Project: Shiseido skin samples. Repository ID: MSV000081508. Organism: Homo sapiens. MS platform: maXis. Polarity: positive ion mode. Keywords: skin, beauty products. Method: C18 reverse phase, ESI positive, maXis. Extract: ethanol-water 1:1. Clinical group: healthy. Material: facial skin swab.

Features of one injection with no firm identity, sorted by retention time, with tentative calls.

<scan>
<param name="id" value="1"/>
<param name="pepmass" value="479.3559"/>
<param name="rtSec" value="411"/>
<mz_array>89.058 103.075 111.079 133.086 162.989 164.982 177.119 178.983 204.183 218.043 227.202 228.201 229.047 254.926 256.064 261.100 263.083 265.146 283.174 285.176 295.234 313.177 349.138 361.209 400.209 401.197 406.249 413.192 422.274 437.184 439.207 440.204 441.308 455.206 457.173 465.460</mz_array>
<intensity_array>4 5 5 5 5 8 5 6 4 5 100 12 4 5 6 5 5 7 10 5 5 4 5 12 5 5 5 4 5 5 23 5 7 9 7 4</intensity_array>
<ann>"C4H9O2+" "C5H11O2+" "C7H11O+" "C6H13O3+" "" "" "" "" "" "" "C14H27O2+" "" "" "" "" "" "" "" "C12H27O7+ (loss of C13H24O)" "" "" "" "" "" "" "" "" "" "" "" "" "" "" "" "" ""</ann>
</scan>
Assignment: Tentatively CCCCCCCCCCCC(=O)OCCOCCOCCOCCOCCOCCOC or a related isomer (C25H50O8, [M+H]+). A better scan would help confirm this.
Candidates for C25H50O8 [M+H]+, with the chance of each: CCCCCCCCCCCC(=O)OCCOCCOCCOCCOCCOCCOC 67%; other 33%

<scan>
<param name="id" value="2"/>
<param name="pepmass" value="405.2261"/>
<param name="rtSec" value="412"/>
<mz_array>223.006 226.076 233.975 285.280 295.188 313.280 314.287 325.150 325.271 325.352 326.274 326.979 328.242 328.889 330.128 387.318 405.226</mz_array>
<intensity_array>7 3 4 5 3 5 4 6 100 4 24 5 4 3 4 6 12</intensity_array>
<ann>"" "" "" "" "" "" "" "" "C18H38NaO3+ (loss of SO3)" "" "" "" "" "" "" "" "C18H38NaO6S+ precursor"</ann>
</scan>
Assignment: Ion C18H38NaO6S+, likely [M+Na]+ of C18H38O6S; structure open. A better scan would help confirm this.
Candidates for C18H38O6S [M+Na]+, with the chance of each: 2-(2-tetradecoxyethoxy)ethyl hydrogen sulfate, CCCCCCCCCCCCCCOCCOCCOS(=O)(=O)O 35%; other 65%

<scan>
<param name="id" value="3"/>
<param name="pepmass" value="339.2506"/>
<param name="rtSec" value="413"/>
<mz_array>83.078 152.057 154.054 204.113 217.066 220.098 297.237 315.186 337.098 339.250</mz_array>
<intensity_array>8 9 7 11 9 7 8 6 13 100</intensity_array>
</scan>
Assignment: The ion is C18H36NaO4+. This ion alone may not settle the call.

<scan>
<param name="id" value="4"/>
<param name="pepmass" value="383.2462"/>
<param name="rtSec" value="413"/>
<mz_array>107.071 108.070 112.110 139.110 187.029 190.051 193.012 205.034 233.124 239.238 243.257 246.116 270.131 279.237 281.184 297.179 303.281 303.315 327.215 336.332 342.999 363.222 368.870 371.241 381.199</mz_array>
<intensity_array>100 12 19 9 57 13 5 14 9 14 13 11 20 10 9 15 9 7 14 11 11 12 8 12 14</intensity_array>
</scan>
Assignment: The ion is C18H39O6S+. A better scan would help confirm this.

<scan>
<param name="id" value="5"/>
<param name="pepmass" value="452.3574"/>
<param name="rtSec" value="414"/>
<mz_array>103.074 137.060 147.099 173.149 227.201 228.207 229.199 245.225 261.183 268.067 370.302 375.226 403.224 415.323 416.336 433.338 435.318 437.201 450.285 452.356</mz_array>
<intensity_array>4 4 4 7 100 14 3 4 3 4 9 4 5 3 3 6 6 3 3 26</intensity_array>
<ann>"C5H11O2+" "C8H9O2+" "" "" "C14H27O2+" "" "" "C18H29+" "" "" "" "" "" "" "" "" "" "" "" "C23H50NO7+ precursor"</ann>
</scan>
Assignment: Tentatively CCCCCCCCCCCC(=O)OCCOCCOCCOCCOCCOC or a related isomer (C23H46O7, [M+NH4]+). A better scan would help confirm this.
Candidates for C23H46O7 [M+NH4]+, with the chance of each: CCCCCCCCCCCC(=O)OCCOCCOCCOCCOCCOC 68%; other 32%

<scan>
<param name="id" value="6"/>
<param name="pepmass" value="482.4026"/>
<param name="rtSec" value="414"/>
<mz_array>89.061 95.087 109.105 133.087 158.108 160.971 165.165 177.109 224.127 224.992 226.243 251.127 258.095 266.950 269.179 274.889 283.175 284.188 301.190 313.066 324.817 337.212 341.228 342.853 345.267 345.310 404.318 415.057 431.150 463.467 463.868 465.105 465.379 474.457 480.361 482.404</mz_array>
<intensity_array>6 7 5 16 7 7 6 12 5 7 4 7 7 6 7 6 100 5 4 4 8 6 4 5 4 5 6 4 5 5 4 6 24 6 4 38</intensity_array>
<ann>"" "C7H11+" "" "" "" "" "C12H21+" "" "" "" "" "" "" "" "" "" "C12H27O7+ (loss of C13H29N)" "" "" "" "" "" "" "" "" "" "" "" "" "" "" "" "C25H53O7+ (loss of NH3)" "" "" "C25H56NO7+ precursor"</ann>
</scan>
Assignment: Ion C25H56NO7+, likely [M+NH4]+ of C25H52O7; structure open. A better scan would help confirm this.
Candidates for C25H52O7 [M+NH4]+, with the chance of each: CCCCCCCCCCCCCOCCOCCOCCOCCOCCOCCO 18%; CCCCCCCCCCCC(C)OCCOCCOCCOCCOCCOCCO (in silico) 8%; other 74%

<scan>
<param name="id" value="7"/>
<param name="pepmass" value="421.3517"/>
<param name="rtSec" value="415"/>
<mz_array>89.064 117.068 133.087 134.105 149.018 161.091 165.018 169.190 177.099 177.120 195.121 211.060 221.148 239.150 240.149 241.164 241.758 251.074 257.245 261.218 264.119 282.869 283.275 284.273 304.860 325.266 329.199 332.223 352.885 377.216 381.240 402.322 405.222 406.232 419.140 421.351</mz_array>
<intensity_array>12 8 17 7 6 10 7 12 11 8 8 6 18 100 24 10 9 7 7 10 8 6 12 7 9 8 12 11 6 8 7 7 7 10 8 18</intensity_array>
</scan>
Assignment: The ion is C23H49O6+. A better scan would help confirm this.

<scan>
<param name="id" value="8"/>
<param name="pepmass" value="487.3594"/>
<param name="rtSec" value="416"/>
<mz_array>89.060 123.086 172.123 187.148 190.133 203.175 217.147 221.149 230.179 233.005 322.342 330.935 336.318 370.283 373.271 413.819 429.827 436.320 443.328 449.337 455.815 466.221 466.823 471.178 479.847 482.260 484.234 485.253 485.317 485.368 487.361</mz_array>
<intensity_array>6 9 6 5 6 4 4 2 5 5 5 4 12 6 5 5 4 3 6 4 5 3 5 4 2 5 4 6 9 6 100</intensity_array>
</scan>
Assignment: The ion is C25H52NaO7+. This ion alone may not settle the call.

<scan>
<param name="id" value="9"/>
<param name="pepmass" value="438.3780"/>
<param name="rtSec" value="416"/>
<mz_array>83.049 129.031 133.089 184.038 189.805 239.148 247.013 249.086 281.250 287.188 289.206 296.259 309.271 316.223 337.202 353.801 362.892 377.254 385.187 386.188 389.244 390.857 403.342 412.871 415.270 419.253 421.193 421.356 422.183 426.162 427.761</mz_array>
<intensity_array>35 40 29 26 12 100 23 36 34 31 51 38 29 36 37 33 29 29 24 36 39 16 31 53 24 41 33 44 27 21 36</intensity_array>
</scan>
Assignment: The ion is C23H52NO6+. A better scan would help confirm this. Some main peaks are unassigned, so the spectrum may be mixed.

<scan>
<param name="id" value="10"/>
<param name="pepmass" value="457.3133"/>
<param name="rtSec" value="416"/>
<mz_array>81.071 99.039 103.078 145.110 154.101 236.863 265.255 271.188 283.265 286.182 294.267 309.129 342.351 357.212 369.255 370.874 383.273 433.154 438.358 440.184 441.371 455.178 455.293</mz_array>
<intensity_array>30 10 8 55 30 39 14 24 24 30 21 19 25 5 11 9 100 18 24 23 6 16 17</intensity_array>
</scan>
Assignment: The ion is C23H46NaO7+. This ion alone may not settle the call.

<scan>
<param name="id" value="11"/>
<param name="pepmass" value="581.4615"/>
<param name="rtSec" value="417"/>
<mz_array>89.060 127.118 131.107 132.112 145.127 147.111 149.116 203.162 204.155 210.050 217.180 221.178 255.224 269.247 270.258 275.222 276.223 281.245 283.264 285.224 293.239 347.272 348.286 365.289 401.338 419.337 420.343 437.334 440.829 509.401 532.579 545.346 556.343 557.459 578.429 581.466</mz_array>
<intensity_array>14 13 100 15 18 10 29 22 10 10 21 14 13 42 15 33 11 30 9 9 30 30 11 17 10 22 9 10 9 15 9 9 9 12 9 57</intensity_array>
<ann>"" "" "C7H15O2+" "" "" "" "C7H17O3+" "" "" "" "C12H25O3+" "" "" "C17H33O2+" "" "C15H31O4+" "" "C18H33O2+" "C18H35O2+" "C20H29O+" "" "" "" "C19H41O6+" "" "C23H47O6+ (loss of C8H18O3)" "" "" "" "C27H57O8+ (loss of C4H8O)" "" "" "" "" "" "C31H65O9+ precursor"</ann>
</scan>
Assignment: Ion C31H65O9+, likely [M+H]+ of C31H64O9; structure open. A better scan would help confirm this.
Candidates for C31H64O9 [M+H]+, with the chance of each: OCCCCOCCCCOCCCCOCCCCOCCCCOCCCCOCCCCOCCCO (in silico) 11%; other 89%

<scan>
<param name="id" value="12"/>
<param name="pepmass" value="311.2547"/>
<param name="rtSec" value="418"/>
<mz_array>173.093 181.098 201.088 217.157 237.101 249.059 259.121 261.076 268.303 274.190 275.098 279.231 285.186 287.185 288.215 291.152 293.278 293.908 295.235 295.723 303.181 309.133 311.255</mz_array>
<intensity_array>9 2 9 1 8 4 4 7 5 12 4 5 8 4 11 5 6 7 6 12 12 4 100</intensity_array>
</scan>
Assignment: The ion is C17H36NaO3+. This ion alone may not settle the call.

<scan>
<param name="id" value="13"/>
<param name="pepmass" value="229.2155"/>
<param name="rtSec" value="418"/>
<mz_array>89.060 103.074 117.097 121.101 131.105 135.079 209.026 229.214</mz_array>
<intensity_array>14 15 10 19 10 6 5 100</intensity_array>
<ann>"" "C5H11O2+ (loss of C9H18)" "" "C9H13+ (loss of C5H16O2)" "C7H15O2+ (loss of C7H14)" "" "" "C14H29O2+ precursor"</ann>
</scan>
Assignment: Tentatively Ethyl dodecanoate, CCCCCCCCCCCC(=O)OCC or a related isomer (C14H28O2, [M+H]+).
Candidates for C14H28O2 [M+H]+, with the chance of each: Ethyl dodecanoate, CCCCCCCCCCCC(=O)OCC 51%; Dodecyl acetate, CCCCCCCCCCCCOC(C)=O 7%; Methyl tridecanoate, CCCCCCCCCCCCC(=O)OC 5%; Decyl butyrate, CCCCCCCCCCOC(=O)CCC 3%; other 34%

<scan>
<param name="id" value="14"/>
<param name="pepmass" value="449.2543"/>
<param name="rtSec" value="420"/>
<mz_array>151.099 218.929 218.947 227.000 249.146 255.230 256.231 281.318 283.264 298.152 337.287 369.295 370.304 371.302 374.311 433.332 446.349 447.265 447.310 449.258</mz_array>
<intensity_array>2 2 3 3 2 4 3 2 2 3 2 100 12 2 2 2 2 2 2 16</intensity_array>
<ann>"" "" "" "" "" "C16H31O2+ (loss of C4H11NaO5S)" "" "" "" "" "" "C20H42NaO4+ (loss of SO3)" "" "" "" "" "" "" "" "C20H42NaO7S+ precursor"</ann>
</scan>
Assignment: Ion C20H42NaO7S+, likely [M+Na]+ of C20H42O7S; structure open. A better scan would help confirm this.
Candidates for C20H42O7S [M+Na]+, with the chance of each: 2-[2-(2-tetradecoxyethoxy)ethoxy]ethyl hydrogen sulfate, CCCCCCCCCCCCCCOCCOCCOCCOS(=O)(=O)O 39%; 1-[2-(2-dodecoxyethoxy)ethoxy]butan-2-yl hydrogen sulfate, CCCCCCCCCCCCOCCOCCOCC(CC)OS(=O)(=O)O 3%; other 58%

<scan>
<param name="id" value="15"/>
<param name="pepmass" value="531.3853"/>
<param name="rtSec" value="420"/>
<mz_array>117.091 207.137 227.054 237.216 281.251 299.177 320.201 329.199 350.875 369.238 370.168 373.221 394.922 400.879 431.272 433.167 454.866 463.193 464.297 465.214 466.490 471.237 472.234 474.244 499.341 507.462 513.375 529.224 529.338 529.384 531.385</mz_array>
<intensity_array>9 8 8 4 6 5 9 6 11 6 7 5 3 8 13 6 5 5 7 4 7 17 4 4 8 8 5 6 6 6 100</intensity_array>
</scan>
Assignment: Ion formula probably C27H56NaO8+. This ion alone may not settle the call.

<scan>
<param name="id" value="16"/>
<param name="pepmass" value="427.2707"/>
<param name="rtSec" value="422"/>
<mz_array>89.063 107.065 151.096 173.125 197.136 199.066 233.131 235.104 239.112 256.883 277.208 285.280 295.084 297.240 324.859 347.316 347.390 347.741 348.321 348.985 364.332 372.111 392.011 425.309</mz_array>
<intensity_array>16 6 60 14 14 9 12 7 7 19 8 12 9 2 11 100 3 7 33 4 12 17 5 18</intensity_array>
<ann>"" "" "C6H15O4+" "" "C12H21S+" "C6H15O5S+" "" "" "C9H19O7+ (loss of C11H24S)" "" "" "C18H37O2+ (loss of C2H6O5S)" "" "" "" "C20H43O4+ (loss of SO3)" "" "" "" "" "" "" "" ""</ann>
</scan>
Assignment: [M+H]+ of C20H42O7S; probably 2-[2-(2-tetradecoxyethoxy)ethoxy]ethyl hydrogen sulfate, CCCCCCCCCCCCCCOCCOCCOCCOS(=O)(=O)O or a near isomer.
Candidates for C20H42O7S [M+H]+, with the chance of each: 2-[2-(2-tetradecoxyethoxy)ethoxy]ethyl hydrogen sulfate, CCCCCCCCCCCCCCOCCOCCOCCOS(=O)(=O)O 70%; other 30%
